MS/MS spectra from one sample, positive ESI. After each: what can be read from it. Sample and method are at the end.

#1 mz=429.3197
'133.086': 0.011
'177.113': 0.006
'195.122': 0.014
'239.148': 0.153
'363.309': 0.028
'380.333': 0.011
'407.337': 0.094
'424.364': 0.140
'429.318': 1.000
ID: The ion is C22H46NaO6+. This ion alone may not settle the call. RT = 109 s

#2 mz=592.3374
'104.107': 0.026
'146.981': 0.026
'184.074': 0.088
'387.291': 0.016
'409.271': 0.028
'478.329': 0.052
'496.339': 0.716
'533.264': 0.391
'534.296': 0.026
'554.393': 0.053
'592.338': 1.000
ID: Likely formula C30H52NO7P ([M+Na]+, ion C30H52NNaO7P+). Class: Glycerophospholipids. Estimated probability 0.78. RT = 94 s.
Annotated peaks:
- 533.264 C27H43NaO7P+ (C3H9N lost)
- 592.338 precursor

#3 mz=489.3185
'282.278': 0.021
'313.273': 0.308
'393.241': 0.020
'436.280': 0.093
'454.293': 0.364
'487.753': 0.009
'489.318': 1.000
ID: The ion is C24H50KO7+. This ion alone may not settle the call. RT = 104 s

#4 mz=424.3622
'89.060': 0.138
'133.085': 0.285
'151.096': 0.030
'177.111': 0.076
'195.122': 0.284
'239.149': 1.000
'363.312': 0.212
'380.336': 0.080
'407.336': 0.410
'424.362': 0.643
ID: [M+NH4]+ of C22H46O6; probably Laureth-5, CCCCCCCCCCCCOCCOCCOCCOCCOCCO or a near isomer. Class: Organooxygen compounds. Estimated probability 0.77. RT = 109 s.
Structure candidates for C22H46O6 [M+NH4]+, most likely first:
- 0.77 Laureth-5, CCCCCCCCCCCCOCCOCCOCCOCCOCCO
- 0.04 CCCCCCCCCCC(C)OCCOCCOCCOCCOCCO
- 0.19 not listed
Annotated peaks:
- 195.122 C8H19O5+
- 239.149 C10H23O6+
- 363.312 C20H43O5+ (C2H7NO lost)
- 407.336 C22H47O6+ (NH3 lost)
- 424.362 precursor

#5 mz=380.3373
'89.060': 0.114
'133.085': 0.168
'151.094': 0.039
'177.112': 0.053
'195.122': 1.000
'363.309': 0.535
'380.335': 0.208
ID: [M+NH4]+ of C20H42O5; probably 3,6,9,12-Tetraoxatetracosan-1-ol, CCCCCCCCCCCCOCCOCCOCCOCCO or a near isomer. Class: Organooxygen compounds. Estimated probability 0.79. RT = 108 s.
Structure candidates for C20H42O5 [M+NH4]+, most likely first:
- 0.79 3,6,9,12-Tetraoxatetracosan-1-ol, CCCCCCCCCCCCOCCOCCOCCOCCO
- 0.04 2-[2-[2-[2-(3-methylundecoxy)ethoxy]ethoxy]ethoxy]ethanol, CCCCCCCCC(C)CCOCCOCCOCCOCCO
- 0.17 not listed
Annotated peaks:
- 195.122 C8H19O5+
- 363.309 C20H43O5+ (NH3 lost)
- 380.335 precursor

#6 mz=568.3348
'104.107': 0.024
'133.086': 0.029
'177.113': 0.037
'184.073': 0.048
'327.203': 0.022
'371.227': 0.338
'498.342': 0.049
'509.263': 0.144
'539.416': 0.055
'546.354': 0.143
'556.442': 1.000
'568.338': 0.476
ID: Ion formula probably C28H52NNaO7P+. Much of the strong signal is not assigned to this ion. RT = 97 s

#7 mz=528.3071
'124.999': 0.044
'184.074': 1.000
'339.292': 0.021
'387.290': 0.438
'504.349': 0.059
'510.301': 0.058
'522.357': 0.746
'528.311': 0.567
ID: Ion formula probably C27H47NO7P+. Class: Glycerophospholipids. Estimated probability 0.76. RT = 96 s.
Annotated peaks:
- 124.999 C2H6O4P+
- 184.074 C5H15NO4P+
- 387.290 C25H39O3+
- 510.301 C27H45NO6P+ (H2O lost)
- 528.311 precursor

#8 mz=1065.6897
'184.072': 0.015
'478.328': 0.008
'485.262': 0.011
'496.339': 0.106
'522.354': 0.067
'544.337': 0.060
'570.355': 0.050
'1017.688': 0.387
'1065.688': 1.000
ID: Probably LPC 18:1, C26H52NO7P, as [2M+Na]+. This ion alone may not settle the call. Estimated probability 0.88. RT = 103 s

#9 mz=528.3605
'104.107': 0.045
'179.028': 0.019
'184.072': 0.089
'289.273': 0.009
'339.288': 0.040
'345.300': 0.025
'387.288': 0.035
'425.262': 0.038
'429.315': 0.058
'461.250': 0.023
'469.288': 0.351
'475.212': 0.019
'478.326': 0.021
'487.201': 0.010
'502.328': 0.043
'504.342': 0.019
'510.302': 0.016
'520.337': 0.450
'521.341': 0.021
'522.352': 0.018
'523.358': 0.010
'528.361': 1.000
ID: Mass differences fit C3H9N to 469.288. Low-mass fragments fit 104.107 C5H14NO+. RT = 109 s

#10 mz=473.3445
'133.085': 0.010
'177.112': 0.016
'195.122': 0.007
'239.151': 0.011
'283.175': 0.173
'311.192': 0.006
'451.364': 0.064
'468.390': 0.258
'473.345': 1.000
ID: Ion formula probably C24H50NaO7+. RT = 101 s

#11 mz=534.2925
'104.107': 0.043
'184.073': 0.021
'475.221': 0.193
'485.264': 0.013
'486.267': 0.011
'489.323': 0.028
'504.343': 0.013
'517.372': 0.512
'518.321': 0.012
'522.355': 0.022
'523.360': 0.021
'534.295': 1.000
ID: Mass differences fit C3H9N to 475.221. Low-mass fragments fit 104.107 C5H14NO+. RT = 105 s

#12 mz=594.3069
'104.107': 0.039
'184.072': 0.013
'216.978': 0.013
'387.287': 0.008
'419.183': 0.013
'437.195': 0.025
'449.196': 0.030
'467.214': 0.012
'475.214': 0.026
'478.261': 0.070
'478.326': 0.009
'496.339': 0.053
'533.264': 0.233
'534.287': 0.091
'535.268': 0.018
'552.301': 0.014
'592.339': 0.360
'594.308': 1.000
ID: Mass differences fit C2H4O2 to 534.287. Low-mass fragments fit 104.107 C5H14NO+. RT = 95 s

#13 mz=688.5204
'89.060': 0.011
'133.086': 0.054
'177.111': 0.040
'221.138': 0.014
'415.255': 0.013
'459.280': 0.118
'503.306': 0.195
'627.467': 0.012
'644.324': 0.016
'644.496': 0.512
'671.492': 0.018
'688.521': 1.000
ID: Ion formula probably C34H74NO12+. This scan alone may not settle the call. RT = 95 s

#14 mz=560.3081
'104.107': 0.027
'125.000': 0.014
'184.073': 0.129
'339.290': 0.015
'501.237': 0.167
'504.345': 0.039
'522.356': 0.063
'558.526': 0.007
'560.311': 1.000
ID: Probably LPC 18:1, C26H52NO7P, as [M+K]+. Estimated probability 0.84. RT = 108 s.
Annotated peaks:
- 104.107 C5H14NO+
- 339.290 C21H39O3+
- 501.237 C23H43KO7P+ (C3H9N lost)
- 504.345 C26H51NO6P+ (HKO lost)
- 560.311 precursor

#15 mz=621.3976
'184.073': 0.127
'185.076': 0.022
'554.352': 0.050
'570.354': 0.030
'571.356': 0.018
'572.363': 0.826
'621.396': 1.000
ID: Ion formula probably C30H62KO10+. This ion alone may not settle the call. RT = 100 s

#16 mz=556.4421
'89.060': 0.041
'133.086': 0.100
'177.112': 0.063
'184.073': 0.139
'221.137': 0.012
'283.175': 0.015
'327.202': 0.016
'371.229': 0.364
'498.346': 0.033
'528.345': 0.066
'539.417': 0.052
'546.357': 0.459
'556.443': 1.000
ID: Mass differences fit NH3 to 539.417. Low-mass fragments fit 89.060 C4H9O2+. RT = 97 s

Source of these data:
Sample: run type: pooled QC
Project: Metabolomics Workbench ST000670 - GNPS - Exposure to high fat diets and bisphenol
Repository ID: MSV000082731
